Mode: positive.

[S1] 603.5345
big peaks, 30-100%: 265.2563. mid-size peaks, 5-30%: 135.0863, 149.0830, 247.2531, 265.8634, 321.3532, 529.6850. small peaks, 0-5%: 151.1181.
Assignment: Tentative composition C39H71O4+. Much of the strong signal is not assigned to this ion. It comes off at 1040 s.

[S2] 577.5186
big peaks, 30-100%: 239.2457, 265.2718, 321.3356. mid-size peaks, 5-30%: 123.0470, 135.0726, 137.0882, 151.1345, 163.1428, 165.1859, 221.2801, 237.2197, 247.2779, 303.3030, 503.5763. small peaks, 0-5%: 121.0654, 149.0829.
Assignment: Composition C37H69O4+; not identified further. This scan alone may not settle the call. Much of the strong signal is not assigned to this ion. It comes off at 1047 s.

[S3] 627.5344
big peaks, 30-100%: 95.0855 [C7H11+], 109.1013 [C8H13+], 119.0857 [C9H11+], 133.1015 [C10H13+], 341.3058 [C21H41O3+]. mid-size peaks, 5-30%: 91.0542 [C7H7+], 93.0698 [C7H9+], 97.1011 [C7H13+], 105.0699 [C8H9+], 107.0856 [C8H11+], 111.1170 [C8H15+], 117.0701 [C9H9+], 121.1015 [C9H13+], 123.1171 [C9H15+], 131.0859 [C10H11+], 135.1169 [C10H15+], 137.1328 [C10H17+], 145.1015 [C11H13+], 147.1172 [C11H15+], 203.1799 [C15H23+], 395.3166 [C24H43O4+], 627.5367 [precursor].
Assignment: Tentative composition C41H71O4+. It comes off at 1062 s.

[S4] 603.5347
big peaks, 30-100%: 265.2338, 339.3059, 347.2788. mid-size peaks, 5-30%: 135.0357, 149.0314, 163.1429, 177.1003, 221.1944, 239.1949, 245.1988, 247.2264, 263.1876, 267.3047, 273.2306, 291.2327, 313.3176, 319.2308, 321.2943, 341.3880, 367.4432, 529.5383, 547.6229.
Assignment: Composition C39H71O4+; not identified further. This scan alone may not settle the call. Much of the strong signal is not assigned to this ion. It comes off at 1065 s.

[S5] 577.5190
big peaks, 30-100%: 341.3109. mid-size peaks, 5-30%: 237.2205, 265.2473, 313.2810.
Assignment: Composition C37H69O4+; not identified further. This scan alone may not settle the call. Much of the strong signal is not assigned to this ion. It comes off at 1069 s.

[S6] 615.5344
big peaks, 30-100%: 95.0855 [C7H11+], 109.1014 [C8H13+], 327.2904 [C20H39O3+], 341.3058 [C21H41O3+], 615.5359 [precursor]. mid-size peaks, 5-30%: 91.0542 [C7H7+], 93.0699 [C7H9+], 97.0647 [C6H9O+], 97.1011 [C7H13+], 105.0700 [C8H9+], 107.0857 [C8H11+], 111.1170 [C8H15+], 119.0859 [C9H11+], 121.1014 [C9H13+], 123.1171 [C9H15+], 131.0859 [C10H11+], 135.1172 [C10H15+], 149.1328 [C11H17+], 159.1171 [C12H15+], 173.1331 [C13H17+], 191.1799 [C14H23+], 395.3170 [C24H43O4+].
Assignment: Tentative composition C40H71O4+. Likely class: Glycerolipids. It comes off at 1073 s.

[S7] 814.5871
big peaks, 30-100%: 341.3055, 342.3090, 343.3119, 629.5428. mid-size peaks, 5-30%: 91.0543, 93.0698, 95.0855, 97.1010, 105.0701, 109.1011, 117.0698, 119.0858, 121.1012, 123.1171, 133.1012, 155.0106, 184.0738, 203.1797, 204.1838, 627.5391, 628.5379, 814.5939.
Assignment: By mass alone: 133.1012 C10H13+, 123.1171 C9H15+, 121.1012 C9H13+, 119.0858 C9H11+, 117.0698 C9H9+, 109.1011 C8H13+, 105.0701 C8H9+, 97.1010 C7H13+, 95.0855 C7H11+, 93.0698 C7H9+, 91.0543 C7H7+. Formula: undetermined. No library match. It comes off at 1075 s.

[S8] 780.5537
big peaks, 30-100%: 184.0981 [C9H14NO3+]. mid-size peaks, 5-30%: 720.5956, 721.5828. small peaks, 0-5%: 596.5714.
Assignment: Probably PC 36:5, C44H79NO8P, as [M]+. It comes off at 1088 s.

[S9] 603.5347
big peaks, 30-100%: 95.0854 [C7H11+], 109.1013 [C8H13+], 341.3056 [C21H41O3+], 603.5365 [precursor]. mid-size peaks, 5-30%: 93.0698 [C7H9+], 97.0647 [C6H9O+], 97.1011 [C7H13+], 107.0855 [C8H11+], 111.1169 [C8H15+], 119.0857 [C9H11+], 121.1014 [C9H13+], 123.1171 [C9H15+], 133.1014 [C10H13+], 135.1171 [C10H15+], 137.1328 [C10H17+], 147.1170 [C11H15+], 149.1324 [C11H17+], 161.1327 [C12H17+], 245.2269 [C18H29+], 263.2372 [C18H31O+], 267.2694 [C18H35O+], 395.3159 [C24H43O4+].
Assignment: Tentative composition C39H71O4+. It comes off at 1106 s.

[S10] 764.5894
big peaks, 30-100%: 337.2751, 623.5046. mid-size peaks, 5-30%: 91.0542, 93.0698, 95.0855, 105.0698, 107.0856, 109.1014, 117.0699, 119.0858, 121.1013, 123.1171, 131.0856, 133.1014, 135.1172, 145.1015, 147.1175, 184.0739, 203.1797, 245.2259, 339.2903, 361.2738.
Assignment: By mass alone: 147.1175 C11H15+, 145.1015 C11H13+, 135.1172 C10H15+, 133.1014 C10H13+, 131.0856 C10H11+, 123.1171 C9H15+, 121.1013 C9H13+, 119.0858 C9H11+, 117.0699 C9H9+, 109.1014 C8H13+, 107.0856 C8H11+, 105.0698 C8H9+, 95.0855 C7H11+, 93.0698 C7H9+, 91.0542 C7H7+. Formula: undetermined. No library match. It comes off at 1125 s.

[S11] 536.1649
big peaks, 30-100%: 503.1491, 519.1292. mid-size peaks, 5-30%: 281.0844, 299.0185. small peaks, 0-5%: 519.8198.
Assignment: Reads as siloxane background ion. This scan alone may not settle the call. It comes off at 1146 s.

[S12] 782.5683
big peaks, 30-100%: 184.0235 [C7H6NO5+], 722.5561. mid-size peaks, 5-30%: 598.5325 [C36H73NO3P+ (loss of C8H8O5)], 723.5333 [C42H76O7P+ (loss of C2H5NO)]. small peaks, 0-5%: 599.5573, 721.5675.
Assignment: Tentative composition C44H81NO8P+. It comes off at 1177 s.

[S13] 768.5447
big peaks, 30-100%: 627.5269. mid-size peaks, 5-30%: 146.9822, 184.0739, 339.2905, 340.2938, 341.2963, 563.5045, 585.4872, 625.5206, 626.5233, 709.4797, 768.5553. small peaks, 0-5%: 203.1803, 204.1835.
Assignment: Tentative composition C43H77NO8P+. Likely class: Glycerophospholipids. What was isolated is the M+2 isotope of that ion. It comes off at 1188 s.

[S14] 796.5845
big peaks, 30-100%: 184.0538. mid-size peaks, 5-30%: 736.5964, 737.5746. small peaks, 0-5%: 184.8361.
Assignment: Tentative composition C45H83NO8P+. This scan alone may not settle the call. It comes off at 1206 s.

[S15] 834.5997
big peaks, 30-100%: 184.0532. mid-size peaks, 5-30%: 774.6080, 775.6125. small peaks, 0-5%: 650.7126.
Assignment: Tentatively the lipid PC 40:6 (C48H84NO8P, [M+H]+). It comes off at 1220 s.

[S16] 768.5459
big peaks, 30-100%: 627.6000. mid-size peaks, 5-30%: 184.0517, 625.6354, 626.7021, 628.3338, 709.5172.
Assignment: Composition C43H77NO8P+; not identified further. What was isolated is the M+2 isotope of that ion. It comes off at 1229 s.

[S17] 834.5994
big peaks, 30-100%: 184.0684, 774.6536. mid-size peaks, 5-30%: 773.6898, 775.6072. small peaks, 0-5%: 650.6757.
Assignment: Tentative composition C48H85NO8P+. Much of the strong signal is not assigned to this ion. It comes off at 1248 s.

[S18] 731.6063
big peaks, 30-100%: 184.0290 [C8H9O3P+•]. mid-size peaks, 5-30%: 590.5564, 713.5983 [C41H82N2O5P+ (loss of H2O)].
Assignment: Tentative composition C41H84N2O6P+. It comes off at 1254 s.

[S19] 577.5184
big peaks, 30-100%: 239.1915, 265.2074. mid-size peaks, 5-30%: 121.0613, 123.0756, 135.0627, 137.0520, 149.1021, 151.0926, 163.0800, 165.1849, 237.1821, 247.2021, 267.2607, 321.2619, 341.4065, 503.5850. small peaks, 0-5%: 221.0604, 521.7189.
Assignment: Composition C37H69O4+; not identified further. This scan alone may not settle the call. Much of the strong signal is not assigned to this ion. It comes off at 1279 s.

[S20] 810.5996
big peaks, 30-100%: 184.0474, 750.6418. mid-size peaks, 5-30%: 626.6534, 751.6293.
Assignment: Tentative composition C46H85NO8P+. This scan alone may not settle the call. Much of the strong signal is not assigned to this ion. It comes off at 1287 s.

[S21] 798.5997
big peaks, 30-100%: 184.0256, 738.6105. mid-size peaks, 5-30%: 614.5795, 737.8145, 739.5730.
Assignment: Tentative composition C45H85NO8P+. This scan alone may not settle the call. It comes off at 1301 s.

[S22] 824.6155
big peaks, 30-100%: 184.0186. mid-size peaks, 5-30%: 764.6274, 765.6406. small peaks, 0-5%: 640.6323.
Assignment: Tentative composition C47H87NO8P+. Much of the strong signal is not assigned to this ion. It comes off at 1303 s.

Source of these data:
Source: Homo sapiens
Instrument: LTQ Orbitrap Velos
Run details: dose: 30 uM; material: cultured cells (lipid extract); method: positive ion mode lipidomics, LC-MS/MS; time: 72 h; strain: Huh7 cell line
Project: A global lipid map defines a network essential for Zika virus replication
Tags: lipidomics, Zika virus
Repository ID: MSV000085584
